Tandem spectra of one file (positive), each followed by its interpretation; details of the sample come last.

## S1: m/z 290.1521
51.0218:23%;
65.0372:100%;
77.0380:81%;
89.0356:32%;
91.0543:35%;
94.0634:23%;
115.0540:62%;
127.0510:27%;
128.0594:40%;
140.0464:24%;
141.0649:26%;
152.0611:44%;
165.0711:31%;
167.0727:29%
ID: Tentatively Azacyclonol, OC(c1ccccc1)(c1ccccc1)C1CCNCC1 (C18H21NO, [M+Na]+). RT = 1.7 min.
Possible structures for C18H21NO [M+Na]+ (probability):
- Azacyclonol, OC(c1ccccc1)(c1ccccc1)C1CCNCC1 (61%)
- not listed (39%)
Peak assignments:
- m/z 140.0464 C8H7NNa+
- m/z 115.0540 C9H7+
- m/z 91.0543 C7H7+
- m/z 77.0380 C6H5+

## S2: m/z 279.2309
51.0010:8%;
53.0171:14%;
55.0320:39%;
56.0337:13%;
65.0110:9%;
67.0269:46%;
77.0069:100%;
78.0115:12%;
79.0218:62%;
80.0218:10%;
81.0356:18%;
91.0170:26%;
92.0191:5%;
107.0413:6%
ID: Tentative composition C18H31O2+. A better scan would help confirm this. Some main peaks are unassigned, so the spectrum may be mixed. RT = 2.4 min

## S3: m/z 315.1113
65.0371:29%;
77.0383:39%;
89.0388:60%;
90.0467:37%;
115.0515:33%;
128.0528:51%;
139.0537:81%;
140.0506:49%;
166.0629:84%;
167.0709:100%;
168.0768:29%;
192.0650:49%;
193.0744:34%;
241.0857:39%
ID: By mass alone: 89.0388 C7H5+. Ranked ion formulas (unconfirmed): C12H19N4O4S+ 0.16. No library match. RT = 1.3 min

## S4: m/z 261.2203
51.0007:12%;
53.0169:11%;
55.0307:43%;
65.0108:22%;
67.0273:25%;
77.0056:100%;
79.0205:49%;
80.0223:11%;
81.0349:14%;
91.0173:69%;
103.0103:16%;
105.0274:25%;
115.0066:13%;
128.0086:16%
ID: Tentative composition C18H29O+. Another ion of the same compound would help confirm this. Some main peaks are unassigned, so the spectrum may be mixed. RT = 2.4 min

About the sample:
Source: Antarctic bacteria
Acquired on: Agilent QTOF
Sample: medium: M2; treatment: sodium nitroprusside (SNP)
Dataset: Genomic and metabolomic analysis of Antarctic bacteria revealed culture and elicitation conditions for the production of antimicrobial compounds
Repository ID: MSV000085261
